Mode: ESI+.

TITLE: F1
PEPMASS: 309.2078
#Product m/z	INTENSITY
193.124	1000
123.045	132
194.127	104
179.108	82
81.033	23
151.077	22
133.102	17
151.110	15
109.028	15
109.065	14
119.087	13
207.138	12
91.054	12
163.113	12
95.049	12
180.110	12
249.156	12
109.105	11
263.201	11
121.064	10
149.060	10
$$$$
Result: Peaks explained: 193.124 C12H17O2+, 123.045 C7H7O2+. Likely formula C18H28O4 ([M+H]+, ion C18H29O4+). RT 385 s.

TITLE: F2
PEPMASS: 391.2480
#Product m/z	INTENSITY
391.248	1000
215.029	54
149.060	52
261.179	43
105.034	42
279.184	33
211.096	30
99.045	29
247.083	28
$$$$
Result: Best ion formula, uncertain: C23H35O5+. A better scan would help confirm this. RT 386 s.

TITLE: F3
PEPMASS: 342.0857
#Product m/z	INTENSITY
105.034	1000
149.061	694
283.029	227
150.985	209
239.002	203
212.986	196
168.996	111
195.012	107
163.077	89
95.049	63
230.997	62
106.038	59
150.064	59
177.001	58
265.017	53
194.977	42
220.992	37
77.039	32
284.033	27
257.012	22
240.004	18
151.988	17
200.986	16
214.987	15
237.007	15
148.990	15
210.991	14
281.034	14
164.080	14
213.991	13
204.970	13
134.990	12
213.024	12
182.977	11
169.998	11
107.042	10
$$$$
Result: Formula candidates: C10H21N3O6PS+ (100% of fragment height); C11H21ClN3O5S+ (100% of fragment height). RT 361 s.

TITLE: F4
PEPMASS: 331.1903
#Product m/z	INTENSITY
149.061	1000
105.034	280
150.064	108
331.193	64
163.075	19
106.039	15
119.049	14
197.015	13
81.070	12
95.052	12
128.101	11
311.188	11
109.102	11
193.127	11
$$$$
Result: Main product ions: 149.061 C9H9O2+, 105.034 C7H5O+. [M+Na]+ of C18H28O4; best candidate, uncertain: 2-(2-heptoxyethoxy)ethyl benzoate, CCCCCCCOCCOCCOC(=O)c1ccccc1. RT 386 s.
Structure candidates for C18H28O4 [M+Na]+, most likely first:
  2-(2-heptoxyethoxy)ethyl benzoate, CCCCCCCOCCOCCOC(=O)c1ccccc1: 58%
  other: 42%

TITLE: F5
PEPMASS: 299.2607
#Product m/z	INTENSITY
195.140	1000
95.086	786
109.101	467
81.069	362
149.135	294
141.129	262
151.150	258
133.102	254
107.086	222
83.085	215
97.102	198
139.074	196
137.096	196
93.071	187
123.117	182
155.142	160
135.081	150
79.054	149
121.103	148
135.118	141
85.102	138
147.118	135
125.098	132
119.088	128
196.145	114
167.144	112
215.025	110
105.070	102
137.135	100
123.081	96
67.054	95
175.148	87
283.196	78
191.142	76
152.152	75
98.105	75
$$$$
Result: Fragments: 149.135 C11H17+, 109.101 C8H13+, 95.086 C7H11+, 81.069 C6H9+. Likely formula C18H34O3 ([M+H]+, ion C18H35O3+). RT 374 s.

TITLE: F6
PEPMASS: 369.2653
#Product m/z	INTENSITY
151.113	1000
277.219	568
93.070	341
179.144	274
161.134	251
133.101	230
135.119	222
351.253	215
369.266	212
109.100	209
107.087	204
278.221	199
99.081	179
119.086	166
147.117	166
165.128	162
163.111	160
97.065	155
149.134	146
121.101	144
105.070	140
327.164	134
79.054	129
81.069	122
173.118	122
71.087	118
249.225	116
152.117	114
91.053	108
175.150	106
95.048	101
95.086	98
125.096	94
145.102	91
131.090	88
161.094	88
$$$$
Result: Main product ions: 277.219 C18H29O2+, 151.113 C10H15O+, 93.070 C7H9+. Tentatively the lipid MG 18:3;O (C21H36O5, [M+H]+). RT 382 s.

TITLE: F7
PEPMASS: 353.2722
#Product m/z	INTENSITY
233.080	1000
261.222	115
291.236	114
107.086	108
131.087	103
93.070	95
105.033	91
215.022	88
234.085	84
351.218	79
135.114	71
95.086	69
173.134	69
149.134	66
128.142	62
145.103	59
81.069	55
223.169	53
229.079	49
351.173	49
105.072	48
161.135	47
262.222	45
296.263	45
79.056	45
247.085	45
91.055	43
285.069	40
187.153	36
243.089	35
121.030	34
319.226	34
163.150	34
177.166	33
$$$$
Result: Peaks explained: 291.236 C19H31O2+, 261.222 C18H29O+, 107.086 C8H11+. The ion is C21H37O4+. Much of the strong signal is not assigned to this ion. RT 372 s.

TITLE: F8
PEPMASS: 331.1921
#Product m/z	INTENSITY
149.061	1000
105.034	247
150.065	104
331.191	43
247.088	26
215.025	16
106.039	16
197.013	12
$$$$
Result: [M+Na]+ of C18H28O4; best candidate, uncertain: 2-(2-heptoxyethoxy)ethyl benzoate, CCCCCCCOCCOCCOC(=O)c1ccccc1. RT 359 s.
Structure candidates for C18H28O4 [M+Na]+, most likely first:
  2-(2-heptoxyethoxy)ethyl benzoate, CCCCCCCOCCOCCOC(=O)c1ccccc1: 58%
  other: 42%

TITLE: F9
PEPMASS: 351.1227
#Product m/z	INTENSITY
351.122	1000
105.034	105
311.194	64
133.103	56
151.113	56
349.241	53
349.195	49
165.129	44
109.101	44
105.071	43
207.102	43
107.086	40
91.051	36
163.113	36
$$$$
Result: The ion is C21H19O5+. A better scan would help confirm this. RT 382 s.

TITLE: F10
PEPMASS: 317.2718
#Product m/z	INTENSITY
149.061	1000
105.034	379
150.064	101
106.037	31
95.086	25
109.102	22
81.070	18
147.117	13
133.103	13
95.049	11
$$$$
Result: Likely formula C18H36O4 ([M+H]+, ion C18H37O4+). RT 367 s.

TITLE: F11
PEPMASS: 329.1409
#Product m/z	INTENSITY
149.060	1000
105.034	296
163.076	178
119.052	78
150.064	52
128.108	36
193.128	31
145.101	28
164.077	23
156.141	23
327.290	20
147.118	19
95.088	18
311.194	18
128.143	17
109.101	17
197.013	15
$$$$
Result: Assigned ions: 163.076 C10H11O2+, 149.060 C9H9O2+, 105.034 C7H5O+. [M+H]+ of C19H20O5; best candidate, uncertain: 2-(2-benzoyloxyethoxy)ethyl 4-methylbenzoate, Cc1ccc(C(=O)OCCOCCOC(=O)c2ccccc2)cc1. Likely class: Benzene and substituted derivatives. RT 385 s.
Structure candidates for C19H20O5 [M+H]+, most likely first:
  2-(2-benzoyloxyethoxy)ethyl 4-methylbenzoate, Cc1ccc(C(=O)OCCOCCOC(=O)c2ccccc2)cc1: 58%
  other: 42%

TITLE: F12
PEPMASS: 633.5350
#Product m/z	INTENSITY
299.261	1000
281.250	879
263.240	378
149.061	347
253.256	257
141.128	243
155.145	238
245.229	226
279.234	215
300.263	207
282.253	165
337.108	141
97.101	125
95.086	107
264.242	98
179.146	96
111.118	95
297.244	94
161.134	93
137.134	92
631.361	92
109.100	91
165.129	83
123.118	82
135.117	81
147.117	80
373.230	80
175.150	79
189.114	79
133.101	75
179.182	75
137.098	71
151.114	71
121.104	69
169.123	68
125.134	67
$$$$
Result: Best ion formula, uncertain: C36H73O8+. A better scan would help confirm this. RT 375 s.

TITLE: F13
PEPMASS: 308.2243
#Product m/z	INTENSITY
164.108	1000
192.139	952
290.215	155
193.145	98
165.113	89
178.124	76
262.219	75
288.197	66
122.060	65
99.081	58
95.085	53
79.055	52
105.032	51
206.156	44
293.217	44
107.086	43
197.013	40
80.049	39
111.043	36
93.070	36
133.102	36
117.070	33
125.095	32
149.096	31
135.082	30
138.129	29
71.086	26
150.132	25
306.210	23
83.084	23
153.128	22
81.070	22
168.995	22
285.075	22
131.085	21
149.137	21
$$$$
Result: Best ion formula, uncertain: C18H30NO3+. A better scan would help confirm this. RT 381 s.

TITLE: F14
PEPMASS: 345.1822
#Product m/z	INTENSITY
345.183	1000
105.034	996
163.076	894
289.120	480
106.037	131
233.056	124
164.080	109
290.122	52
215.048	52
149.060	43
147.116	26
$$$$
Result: Likely formula C15H31O5P ([M+Na]+, ion C15H31NaO5P+). Likely class: Organic phosphonic acids and derivatives. A better scan would help confirm this. RT 388 s.
Structure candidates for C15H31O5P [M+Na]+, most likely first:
  butyl 3-dibutoxyphosphorylpropanoate, CCCCOC(=O)CCP(=O)(OCCCC)OCCCC: 33%
  butyl 2-dibutoxyphosphorylpropanoate, CCCCOC(=O)C(C)P(=O)(OCCCC)OCCCC: 5%
  other: 62%

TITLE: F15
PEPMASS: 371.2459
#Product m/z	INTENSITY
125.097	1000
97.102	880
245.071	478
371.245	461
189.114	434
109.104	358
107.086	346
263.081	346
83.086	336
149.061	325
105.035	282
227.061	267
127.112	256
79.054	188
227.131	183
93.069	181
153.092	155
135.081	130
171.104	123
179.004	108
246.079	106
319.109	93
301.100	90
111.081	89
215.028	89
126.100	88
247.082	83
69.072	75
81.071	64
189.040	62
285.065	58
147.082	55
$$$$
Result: Low-mass fragments fit 97.102 C7H13+, 83.086 C6H11+, 81.071 C6H9+, 69.072 C5H9+. RT 371 s.

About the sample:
Organism: Homo sapiens
Acquired on: maXis
Preparation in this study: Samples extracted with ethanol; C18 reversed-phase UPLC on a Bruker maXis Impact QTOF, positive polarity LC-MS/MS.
Sample: clinical group: healthy late preterm infant; material: oral cavity swab; method: C18 RP-UPLC maXis Impact positive mode
MassIVE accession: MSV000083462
